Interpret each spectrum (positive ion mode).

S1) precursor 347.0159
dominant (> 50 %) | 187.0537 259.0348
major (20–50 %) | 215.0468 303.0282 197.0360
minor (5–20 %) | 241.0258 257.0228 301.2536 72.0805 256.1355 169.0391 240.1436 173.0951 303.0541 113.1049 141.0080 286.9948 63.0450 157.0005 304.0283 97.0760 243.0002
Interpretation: Tentative composition C12H7ClF3N4O3+. This scan alone may not settle the call. It comes off at 3143 s.

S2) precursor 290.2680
dominant (> 50 %) | 242.2465 [C15H32NO+ loss of CH4O2] 290.2681 [C16H36NO3+ (precursor)]
major (20–50 %) | 122.0812 [C4H12NO3+]
minor (5–20 %) | 57.0691 [C4H9+] 74.0592 [C3H8NO+] 272.2578 [C16H34NO2+ loss of H2O] 100.1124 [C6H14N+] 118.0837 56.0520 88.0757 [C4H10NO+] 85.0985 44.0488 [C2H6N+]
trace (≤ 5 %) | 68.0492 [C4H6N+] 43.0546 [C3H7+] 58.0635 108.0901 155.0087
Interpretation: Tentatively N,N-bis(2-hydroxyethyl)dodecan-1-amine oxide, CCCCCCCCCCCC[N+]([O-])(CCO)CCO or a related isomer (C16H35NO3, [M+H]+). Confidence 0.51. It comes off at 3171 s.
Chance of each structure for C16H35NO3 [M+H]+: N,N-bis(2-hydroxyethyl)dodecan-1-amine oxide, CCCCCCCCCCCC[N+]([O-])(CCO)CCO: 0.30; other: 0.70

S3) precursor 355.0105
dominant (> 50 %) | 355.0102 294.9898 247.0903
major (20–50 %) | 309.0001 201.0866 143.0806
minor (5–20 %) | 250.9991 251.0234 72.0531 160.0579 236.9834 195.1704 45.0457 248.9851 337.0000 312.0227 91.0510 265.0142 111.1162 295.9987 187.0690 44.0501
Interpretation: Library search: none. No formula scored well. Mass differences fit C2H4O2 to 294.9898. By mass alone: 111.1162 C8H15+, 44.0501 C2H6N+. It comes off at 3170 s.

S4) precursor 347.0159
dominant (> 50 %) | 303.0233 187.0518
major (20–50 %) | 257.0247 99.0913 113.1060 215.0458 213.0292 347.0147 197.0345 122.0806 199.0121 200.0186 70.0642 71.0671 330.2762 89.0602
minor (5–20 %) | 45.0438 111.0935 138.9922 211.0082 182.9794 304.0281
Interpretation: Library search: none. No formula scored well. By mass alone: 122.0806 C4H12NO3+, 113.1060 C6H13N2+, 99.0913 C5H11N2+, 89.0602 C4H9O2+, 70.0642 C4H8N+. Often a marker: 89.0602 (polyethylene glycol unit), 70.0642 (proline immonium); isomers are possible. It comes off at 3090 s.

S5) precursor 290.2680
dominant (> 50 %) | 290.2668 [C16H36NO3+ (precursor)] 242.2456 [C15H32NO+ loss of CH4O2] 74.0607 [C3H8NO+]
minor (5–20 %) | 85.9682 58.0657 [C3H8N+] 88.0755 [C4H10NO+] 118.0841 57.0326 [C3H5O+] 245.1981 241.1177 71.0872 43.0178 [C2H3O+]
trace (≤ 5 %) | 57.0697 [C4H9+] 248.1522 43.0554 161.0935 122.0838 56.0508 104.0679
Interpretation: Ion C16H36NO3+, likely [M+H]+ of C16H35NO3; structure open. Confidence 0.75. It comes off at 3103 s.
Chance of each structure for C16H35NO3 [M+H]+: N,N-bis(2-hydroxyethyl)dodecan-1-amine oxide, CCCCCCCCCCCC[N+]([O-])(CCO)CCO: 0.37; other: 0.63

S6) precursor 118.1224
dominant (> 50 %) | 59.0735 58.0654 [C3H8N+ loss of C3H8O]
major (20–50 %) | 44.0501 [C2H6N+ loss of C4H10O] 72.0807 [C4H10N+ loss of C2H6O] 100.1122 [C6H14N+ loss of H2O]
minor (5–20 %) | 45.0337 [C2H5O+ loss of C4H11N] 118.1224 [C6H16NO+ (precursor)] 74.0958 [C4H12N+ loss of C2H4O] 46.0652 [C2H8N+ loss of C4H8O]
Interpretation: Likely N,N-Diethylethanolamine, CCN(CC)CCO (C6H15NO, [M+H]+). Confidence 0.80. It comes off at 3119 s.
Chance of each structure for C6H15NO [M+H]+: N,N-Diethylethanolamine, CCN(CC)CCO: 0.80; other: 0.20

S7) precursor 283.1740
dominant (> 50 %) | 45.0346 [C2H5O+] 89.0595 [C4H9O2+]
major (20–50 %) | 45.0453 133.0837
minor (5–20 %) | 119.0854 [C9H11+] 123.0808 [C8H11O+] 55.0548 [C4H7+] 71.0849 [C5H11+] 85.0266 167.9586 177.0853
trace (≤ 5 %) | 109.0999 [C8H13+]
Interpretation: [M+H]+ of C12H26O7; best candidate, uncertain: Hexaethylene glycol, OCCOCCOCCOCCOCCOCCO. Confidence 0.66. It comes off at 3136 s.
Chance of each structure for C12H26O7 [M+H]+: Hexaethylene glycol, OCCOCCOCCOCCOCCOCCO: 0.66; other: 0.34

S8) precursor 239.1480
dominant (> 50 %) | 45.0336 [C2H5O+] 89.0589 [C4H9O2+]
minor (5–20 %) | 55.0285 125.0570 123.0803 [C8H11O+]
trace (≤ 5 %) | 111.0806
Interpretation: Likely pentaethylene glycol, OCCOCCOCCOCCOCCO or a close isomer (C10H22O6, [M+H]+). Confidence 0.79. It comes off at 3079 s.
Chance of each structure for C10H22O6 [M+H]+: pentaethylene glycol, OCCOCCOCCOCCOCCO: 0.38; other: 0.62

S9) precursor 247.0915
dominant (> 50 %) | 132.0650 [C5H10NO3+] 160.0591 [C6H10NO4+ loss of C3H5NO2]
major (20–50 %) | 114.0528 124.0869 86.0604 [C4H8NO+]
minor (5–20 %) | 143.0837 83.0591 [C4H7N2+] 60.0445 [C2H6NO+] 58.0723 247.0905 [C9H15N2O6+ (precursor)]
trace (≤ 5 %) | 88.0380 [C3H6NO2+] 67.0519 56.0471
Interpretation: Ion C9H15N2O6+, likely [M+H]+ of C9H14N2O6; structure open. Confidence 0.74. It comes off at 3127 s.
Chance of each structure: O=C(O)CN(CO)CCN(CC(=O)O)CC(=O)O as [M+H-H2O]+: 0.17; O=C(O)CN(CCN1COC(=O)C1)CC(=O)O as [M+H]+ (in silico): 0.11; C=[N+](CCN(CC(=O)O)CC(=O)O)CC(=O)O as [M]+: 0.04; other: 0.68

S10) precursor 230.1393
dominant (> 50 %) | 230.1394 [C12H16N5+ (precursor)]
major (20–50 %) | 124.0863 [C6H10N3+]
minor (5–20 %) | 44.0503 [C2H6N+] 43.0550 [C3H7+] 189.1130 [C10H13N4+ loss of C2H3N] 71.0625 148.0833 84.9606 212.2399
trace (≤ 5 %) | 188.0828 135.1014 62.0595 82.0649 [C5H8N+] 118.1205 45.9699
Interpretation: Composition C12H16N5+; not identified further. This scan alone may not settle the call. Confidence 0.92. It comes off at 3109 s.

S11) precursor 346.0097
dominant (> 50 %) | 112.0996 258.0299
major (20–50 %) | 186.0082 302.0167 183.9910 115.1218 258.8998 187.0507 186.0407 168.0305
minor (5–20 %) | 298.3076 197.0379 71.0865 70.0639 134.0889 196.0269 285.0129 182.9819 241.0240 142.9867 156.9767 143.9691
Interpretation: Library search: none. No formula scored well. By mass alone: 115.1218 C6H15N2+, 71.0865 C5H11+, 70.0639 C4H8N+. Often a marker: 70.0639 (proline immonium); isomers are possible. It comes off at 3082 s.

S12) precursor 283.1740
dominant (> 50 %) | 45.0341 [C2H5O+]
major (20–50 %) | 89.0600 [C4H9O2+]
minor (5–20 %) | 177.0877 46.0367 193.1189
Interpretation: [M+H]+ of C12H26O7; best candidate, uncertain: Hexaethylene glycol, OCCOCCOCCOCCOCCOCCO. Confidence 0.69. It comes off at 3094 s.
Chance of each structure for C12H26O7 [M+H]+: Hexaethylene glycol, OCCOCCOCCOCCOCCOCCO: 0.69; other: 0.31

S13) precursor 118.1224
dominant (> 50 %) | 59.0733 58.0651 [C3H8N+ loss of C3H8O]
major (20–50 %) | 44.0501 [C2H6N+ loss of C4H10O] 100.1120 [C6H14N+ loss of H2O]
minor (5–20 %) | 72.0807 [C4H10N+ loss of C2H6O] 45.0343 [C2H5O+ loss of C4H11N] 118.1223 [C6H16NO+ (precursor)] 74.0963 [C4H12N+ loss of C2H4O]
Interpretation: Likely N,N-Diethylethanolamine, CCN(CC)CCO (C6H15NO, [M+H]+). Confidence 0.80. It comes off at 3153 s.
Chance of each structure for C6H15NO [M+H]+: N,N-Diethylethanolamine, CCN(CC)CCO: 0.80; other: 0.20

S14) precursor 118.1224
dominant (> 50 %) | 59.0734 58.0655 [C3H8N+ loss of C3H8O]
major (20–50 %) | 72.0812 [C4H10N+ loss of C2H6O] 44.0500 [C2H6N+ loss of C4H10O] 45.0343 [C2H5O+ loss of C4H11N]
minor (5–20 %) | 100.1119 [C6H14N+ loss of H2O] 118.1221 [C6H16NO+ (precursor)] 74.0961 [C4H12N+ loss of C2H4O]
Interpretation: Likely N,N-Diethylethanolamine, CCN(CC)CCO (C6H15NO, [M+H]+). Confidence 0.80. It comes off at 3086 s.
Chance of each structure for C6H15NO [M+H]+: N,N-Diethylethanolamine, CCN(CC)CCO: 0.80; other: 0.20

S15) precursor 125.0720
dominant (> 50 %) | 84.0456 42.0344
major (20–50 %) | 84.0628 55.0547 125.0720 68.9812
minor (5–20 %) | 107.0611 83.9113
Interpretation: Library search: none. No formula scored well. Mass differences fit H2O to 107.0611. By mass alone: 55.0547 C4H7+, 42.0344 C2H4N+. It comes off at 3090 s.

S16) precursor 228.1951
dominant (> 50 %) | 95.0839 67.0541 [C5H7+]
major (20–50 %) | 69.0688 [C5H9+] 72.0882 109.1015 [C8H13+] 57.0696 [C4H9+] 55.0537 [C4H7+] 91.0541 [C7H7+]
minor (5–20 %) | 125.0956 [C8H13O+] 83.0481 [C5H7O+] 98.1043 168.0635 121.9746 137.0890 119.0831 81.0689 [C6H9+]
Interpretation: Composition C13H26NO2+; not identified further. Confidence 0.98. It comes off at 3129 s.

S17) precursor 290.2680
dominant (> 50 %) | 290.2679 [C16H36NO3+ (precursor)] 242.2465 [C15H32NO+ loss of CH4O2]
major (20–50 %) | 74.0603 [C3H8NO+]
minor (5–20 %) | 135.0872 122.0823 246.9943 43.0536 [C3H7+] 146.0768 232.1036 216.9793
trace (≤ 5 %) | 45.0337 [C2H5O+] 57.0677 183.1138 207.1432 88.0731 243.2475
Interpretation: Tentatively N,N-bis(2-hydroxyethyl)dodecan-1-amine oxide, CCCCCCCCCCCC[N+]([O-])(CCO)CCO or a related isomer (C16H35NO3, [M+H]+). This scan alone may not settle the call. Confidence 0.57. It comes off at 3136 s.
Chance of each structure for C16H35NO3 [M+H]+: N,N-bis(2-hydroxyethyl)dodecan-1-amine oxide, CCCCCCCCCCCC[N+]([O-])(CCO)CCO: 0.57; other: 0.43

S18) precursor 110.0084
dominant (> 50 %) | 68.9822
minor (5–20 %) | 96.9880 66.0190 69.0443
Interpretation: Reads as magnesium adduct ion (MgC3H4NO2+). Confidence 0.73. It comes off at 3151 s.

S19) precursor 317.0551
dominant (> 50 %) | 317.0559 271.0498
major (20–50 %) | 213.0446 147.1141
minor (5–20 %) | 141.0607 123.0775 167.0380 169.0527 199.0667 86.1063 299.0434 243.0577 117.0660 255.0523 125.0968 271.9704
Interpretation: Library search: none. Candidate ion formulas, none certain: C10H13N4O6S+, score 0.18. Mass differences fit H2O to 299.0434, CH2O2 to 271.0498. By mass alone: 125.0968 C8H13O+. It comes off at 3093 s.

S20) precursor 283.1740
dominant (> 50 %) | 45.0341 [C2H5O+]
minor (5–20 %) | 133.0855 [C6H13O3+] 89.0582 224.2004 43.0541 [C3H7+] 177.0864
trace (≤ 5 %) | 138.9888 112.0944
Interpretation: [M+H]+ of C12H26O7; best candidate, uncertain: Hexaethylene glycol, OCCOCCOCCOCCOCCOCCO. Class: Organooxygen compounds. Confidence 0.68. It comes off at 3168 s.
Chance of each structure for C12H26O7 [M+H]+: Hexaethylene glycol, OCCOCCOCCOCCOCCOCCO: 0.68; other: 0.32

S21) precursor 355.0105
dominant (> 50 %) | 355.0112 [C14H16BrN2O2S+ (precursor)] 309.0054 [C13H14BrN2S+ loss of CH2O2] 247.0901 [C13H15N2OS+] 294.9882 [C12H12BrN2S+ loss of C2H4O2]
major (20–50 %) | 160.0595 95.0841 [C7H11+]
minor (5–20 %) | 143.0817 [C6H11N2O2+] 147.1175 [C11H15+] 74.0595 [C3H8NO+] 201.0873 265.0170 219.9383 158.0435 248.9850 102.0545 [C4H8NO2+] 99.0926 [C5H11N2+] 83.0830 195.9573 167.9613 204.9885 166.1255 296.0016
Interpretation: Tentative composition C14H16BrN2O2S+. Confidence 0.59. It comes off at 3105 s.

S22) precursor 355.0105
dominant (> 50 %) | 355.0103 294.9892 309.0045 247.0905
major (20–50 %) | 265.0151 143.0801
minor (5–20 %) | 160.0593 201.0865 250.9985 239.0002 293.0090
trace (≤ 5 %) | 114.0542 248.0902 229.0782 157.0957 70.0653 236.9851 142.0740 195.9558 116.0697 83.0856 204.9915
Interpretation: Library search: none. No formula scored well. Mass differences fit CH2O2 to 309.0045, C2H4O2 to 294.9892. By mass alone: 114.0542 C5H8NO2+, 70.0653 C4H8N+. It comes off at 3137 s.

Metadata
Organism: Homo sapiens
Mass spectrometer: 6545 Q-TOF LC/MS
Dose: 5 uL injection
Data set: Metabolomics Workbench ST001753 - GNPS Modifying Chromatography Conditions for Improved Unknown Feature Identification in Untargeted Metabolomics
